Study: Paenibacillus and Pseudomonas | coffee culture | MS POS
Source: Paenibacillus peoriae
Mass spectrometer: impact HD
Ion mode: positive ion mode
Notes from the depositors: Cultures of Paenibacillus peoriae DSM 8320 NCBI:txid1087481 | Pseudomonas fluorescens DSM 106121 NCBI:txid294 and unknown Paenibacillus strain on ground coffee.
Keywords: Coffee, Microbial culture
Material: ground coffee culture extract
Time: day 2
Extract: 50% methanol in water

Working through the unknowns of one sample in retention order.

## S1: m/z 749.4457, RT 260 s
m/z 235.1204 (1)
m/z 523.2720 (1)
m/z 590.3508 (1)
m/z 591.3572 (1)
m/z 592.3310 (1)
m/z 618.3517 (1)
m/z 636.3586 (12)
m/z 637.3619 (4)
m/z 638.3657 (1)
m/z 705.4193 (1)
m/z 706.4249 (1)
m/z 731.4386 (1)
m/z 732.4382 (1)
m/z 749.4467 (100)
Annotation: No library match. No formula scored well.

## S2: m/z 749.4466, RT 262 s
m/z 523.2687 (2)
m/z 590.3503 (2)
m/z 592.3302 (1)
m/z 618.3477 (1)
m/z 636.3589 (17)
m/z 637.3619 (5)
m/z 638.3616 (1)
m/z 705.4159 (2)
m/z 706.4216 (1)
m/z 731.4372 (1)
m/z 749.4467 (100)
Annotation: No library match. No formula scored well.

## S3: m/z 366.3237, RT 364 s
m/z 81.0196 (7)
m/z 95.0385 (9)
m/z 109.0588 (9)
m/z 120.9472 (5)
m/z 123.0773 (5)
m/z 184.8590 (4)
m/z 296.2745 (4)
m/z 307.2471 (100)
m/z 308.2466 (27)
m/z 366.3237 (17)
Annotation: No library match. No formula scored well. Mass differences fit C3H9N to 307.2471.

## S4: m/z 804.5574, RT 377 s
m/z 86.0492 (14)
m/z 146.9459 (100) "CHNaO5P+"
m/z 164.9589 (6) "C3H2O6P+"
m/z 195.0589 (13)
m/z 465.2316 (6)
m/z 599.5027 (38)
m/z 600.5024 (10)
m/z 621.4862 (84)
m/z 622.4878 (33)
m/z 623.4956 (7)
m/z 745.4813 (76) "C41H71NaO8P+"
m/z 746.4845 (36)
m/z 747.4857 (9)
m/z 804.5551 (84) "precursor"
Annotation: Ion formula probably C44H80NNaO8P+. Class: Glycerophospholipids.

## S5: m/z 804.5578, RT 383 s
m/z 86.0483 (13)
m/z 146.9461 (100) "CHNaO5P+"
m/z 195.0600 (30)
m/z 465.2261 (6)
m/z 599.5020 (39)
m/z 600.5059 (13)
m/z 621.4846 (93)
m/z 622.4913 (42) "C35H70NNaO4P+"
m/z 623.4965 (9)
m/z 745.4832 (75) "C41H71NaO8P+"
m/z 746.4871 (29)
m/z 747.4897 (9)
m/z 802.4827 (7)
m/z 804.5555 (99) "precursor"
Annotation: Ion formula probably C44H80NNaO8P+. Class: Glycerophospholipids.

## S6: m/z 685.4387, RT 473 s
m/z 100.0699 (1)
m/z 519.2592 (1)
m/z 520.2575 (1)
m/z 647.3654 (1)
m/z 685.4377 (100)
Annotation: Ion formula probably C42H63NaO4P+. Another ion of the same compound would help confirm this.

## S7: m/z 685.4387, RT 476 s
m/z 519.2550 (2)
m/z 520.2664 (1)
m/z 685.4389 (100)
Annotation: Ion formula probably C42H63NaO4P+. Another ion of the same compound would help confirm this.

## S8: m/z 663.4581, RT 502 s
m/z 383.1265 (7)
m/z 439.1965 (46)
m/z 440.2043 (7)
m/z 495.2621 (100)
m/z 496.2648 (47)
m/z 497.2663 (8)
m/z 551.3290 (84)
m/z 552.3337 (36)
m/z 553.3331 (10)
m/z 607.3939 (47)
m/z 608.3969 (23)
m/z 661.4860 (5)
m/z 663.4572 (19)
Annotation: Likely Tris(2,4-di-tert-butylphenyl)phosphate, CC(C)(C)c1ccc(OP(=O)(Oc2ccc(C(C)(C)C)cc2C(C)(C)C)Oc2ccc(C(C)(C)C)cc2C(C)(C)C)c(C(C)(C)C)c1 (C42H63O4P, [M+H]+).

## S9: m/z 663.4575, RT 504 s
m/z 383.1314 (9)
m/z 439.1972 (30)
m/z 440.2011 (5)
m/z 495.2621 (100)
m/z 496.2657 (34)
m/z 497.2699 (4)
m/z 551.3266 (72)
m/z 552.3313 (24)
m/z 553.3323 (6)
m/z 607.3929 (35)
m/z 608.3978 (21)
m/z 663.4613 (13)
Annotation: Ion formula probably C42H64O4P+. Another ion of the same compound would help confirm this.

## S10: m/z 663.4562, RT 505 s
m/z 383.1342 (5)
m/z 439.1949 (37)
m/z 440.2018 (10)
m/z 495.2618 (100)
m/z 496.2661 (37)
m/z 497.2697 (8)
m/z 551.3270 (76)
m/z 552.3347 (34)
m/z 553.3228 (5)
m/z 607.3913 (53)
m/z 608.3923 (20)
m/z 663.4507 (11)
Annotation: Likely Tris(2,4-di-tert-butylphenyl)phosphate, CC(C)(C)c1ccc(OP(=O)(Oc2ccc(C(C)(C)C)cc2C(C)(C)C)Oc2ccc(C(C)(C)C)cc2C(C)(C)C)c(C(C)(C)C)c1 (C42H63O4P, [M+H]+).

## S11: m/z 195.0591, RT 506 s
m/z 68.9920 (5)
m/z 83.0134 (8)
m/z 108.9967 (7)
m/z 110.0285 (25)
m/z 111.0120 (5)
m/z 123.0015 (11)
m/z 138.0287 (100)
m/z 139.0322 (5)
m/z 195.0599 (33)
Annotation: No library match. No formula scored well.

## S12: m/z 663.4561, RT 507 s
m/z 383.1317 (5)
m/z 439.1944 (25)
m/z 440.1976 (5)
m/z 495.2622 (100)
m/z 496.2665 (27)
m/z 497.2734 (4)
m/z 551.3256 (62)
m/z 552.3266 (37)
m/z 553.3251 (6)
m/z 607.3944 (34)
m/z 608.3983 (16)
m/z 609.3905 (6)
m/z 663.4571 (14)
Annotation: Ion formula probably C42H64O4P+. Another ion of the same compound would help confirm this.

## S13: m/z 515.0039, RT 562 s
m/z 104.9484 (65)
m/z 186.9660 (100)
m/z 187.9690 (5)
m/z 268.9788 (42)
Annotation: Reads as inorganic or metal-containing ion.

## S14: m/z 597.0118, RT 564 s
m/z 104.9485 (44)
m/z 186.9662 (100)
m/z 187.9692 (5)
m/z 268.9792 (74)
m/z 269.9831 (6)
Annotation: Reads as inorganic or metal-containing ion.

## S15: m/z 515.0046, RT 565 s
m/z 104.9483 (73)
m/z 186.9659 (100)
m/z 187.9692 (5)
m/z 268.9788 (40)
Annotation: Reads as inorganic or metal-containing ion.

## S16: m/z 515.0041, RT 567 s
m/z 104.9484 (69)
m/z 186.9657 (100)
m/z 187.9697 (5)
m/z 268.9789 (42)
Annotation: Reads as inorganic or metal-containing ion.

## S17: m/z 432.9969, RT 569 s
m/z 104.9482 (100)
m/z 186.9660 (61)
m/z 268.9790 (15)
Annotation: Reads as inorganic or metal-containing ion.

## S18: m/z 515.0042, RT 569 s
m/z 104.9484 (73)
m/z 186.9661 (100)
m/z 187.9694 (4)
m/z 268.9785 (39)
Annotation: Reads as inorganic or metal-containing ion.

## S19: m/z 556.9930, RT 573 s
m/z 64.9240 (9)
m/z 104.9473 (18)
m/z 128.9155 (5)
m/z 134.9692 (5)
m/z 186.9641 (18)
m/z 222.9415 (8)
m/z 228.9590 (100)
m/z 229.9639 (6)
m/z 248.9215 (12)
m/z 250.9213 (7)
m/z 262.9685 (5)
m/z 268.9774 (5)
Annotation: Reads as inorganic or metal-containing ion.

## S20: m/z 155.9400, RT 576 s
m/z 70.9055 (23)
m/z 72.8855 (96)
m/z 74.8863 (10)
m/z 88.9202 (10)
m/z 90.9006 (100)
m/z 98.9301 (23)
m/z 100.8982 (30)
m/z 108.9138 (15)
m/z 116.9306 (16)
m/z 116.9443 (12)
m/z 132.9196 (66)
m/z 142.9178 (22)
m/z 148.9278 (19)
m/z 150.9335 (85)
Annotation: Reads as inorganic or metal-containing ion.

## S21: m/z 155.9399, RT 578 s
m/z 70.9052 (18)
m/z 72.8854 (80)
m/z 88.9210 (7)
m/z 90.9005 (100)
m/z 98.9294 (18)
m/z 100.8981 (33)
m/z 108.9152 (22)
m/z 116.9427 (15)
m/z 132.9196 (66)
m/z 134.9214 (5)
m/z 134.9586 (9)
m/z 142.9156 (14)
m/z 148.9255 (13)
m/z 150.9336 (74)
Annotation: Reads as inorganic or metal-containing ion.

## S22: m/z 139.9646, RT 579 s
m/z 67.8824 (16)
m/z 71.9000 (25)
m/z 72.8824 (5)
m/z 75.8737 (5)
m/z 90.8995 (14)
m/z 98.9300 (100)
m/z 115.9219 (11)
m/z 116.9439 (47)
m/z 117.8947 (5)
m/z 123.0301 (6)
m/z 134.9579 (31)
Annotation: Reads as inorganic or metal-containing ion.

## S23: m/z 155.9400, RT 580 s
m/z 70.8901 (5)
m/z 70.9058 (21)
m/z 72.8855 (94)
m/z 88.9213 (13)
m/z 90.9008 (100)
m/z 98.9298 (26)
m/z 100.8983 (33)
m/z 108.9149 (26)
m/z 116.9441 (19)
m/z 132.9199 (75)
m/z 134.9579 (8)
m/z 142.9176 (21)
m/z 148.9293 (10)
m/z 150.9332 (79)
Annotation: Reads as inorganic or metal-containing ion.

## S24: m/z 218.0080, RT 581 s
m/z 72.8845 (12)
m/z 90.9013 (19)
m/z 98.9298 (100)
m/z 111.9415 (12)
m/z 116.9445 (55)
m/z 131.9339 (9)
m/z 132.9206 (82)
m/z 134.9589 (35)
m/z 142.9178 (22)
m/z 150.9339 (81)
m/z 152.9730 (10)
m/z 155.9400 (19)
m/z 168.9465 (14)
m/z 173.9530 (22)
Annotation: Reads as inorganic or metal-containing ion.

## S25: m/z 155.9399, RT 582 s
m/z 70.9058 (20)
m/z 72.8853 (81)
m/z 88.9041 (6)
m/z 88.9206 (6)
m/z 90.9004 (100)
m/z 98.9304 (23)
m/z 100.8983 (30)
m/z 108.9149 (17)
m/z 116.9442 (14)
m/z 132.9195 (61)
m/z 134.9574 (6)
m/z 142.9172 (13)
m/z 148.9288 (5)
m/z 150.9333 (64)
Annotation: Reads as inorganic or metal-containing ion.

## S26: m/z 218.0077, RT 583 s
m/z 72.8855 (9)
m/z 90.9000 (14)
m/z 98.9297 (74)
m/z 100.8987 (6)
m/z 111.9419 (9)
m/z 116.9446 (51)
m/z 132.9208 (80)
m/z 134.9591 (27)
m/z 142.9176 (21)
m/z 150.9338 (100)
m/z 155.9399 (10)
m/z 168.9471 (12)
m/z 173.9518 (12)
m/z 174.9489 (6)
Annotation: Reads as inorganic or metal-containing ion.

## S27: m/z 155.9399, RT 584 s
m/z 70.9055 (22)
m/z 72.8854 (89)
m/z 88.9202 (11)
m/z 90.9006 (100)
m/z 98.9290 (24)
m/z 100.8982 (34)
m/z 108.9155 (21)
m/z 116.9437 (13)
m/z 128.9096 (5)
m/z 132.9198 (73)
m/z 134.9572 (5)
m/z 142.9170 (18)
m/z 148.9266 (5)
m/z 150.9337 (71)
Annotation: Reads as inorganic or metal-containing ion.

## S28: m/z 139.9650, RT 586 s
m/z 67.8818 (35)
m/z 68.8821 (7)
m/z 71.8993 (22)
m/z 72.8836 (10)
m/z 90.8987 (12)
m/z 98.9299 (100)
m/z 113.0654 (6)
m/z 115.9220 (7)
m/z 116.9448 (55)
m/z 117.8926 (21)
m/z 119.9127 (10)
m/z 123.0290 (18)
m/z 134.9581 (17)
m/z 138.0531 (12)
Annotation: Reads as inorganic or metal-containing ion.

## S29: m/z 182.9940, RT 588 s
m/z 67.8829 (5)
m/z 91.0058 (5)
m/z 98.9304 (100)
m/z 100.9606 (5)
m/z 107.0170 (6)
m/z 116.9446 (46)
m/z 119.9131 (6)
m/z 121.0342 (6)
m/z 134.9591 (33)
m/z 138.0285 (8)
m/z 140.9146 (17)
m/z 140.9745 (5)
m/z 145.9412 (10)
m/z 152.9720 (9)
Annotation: Reads as inorganic or metal-containing ion.
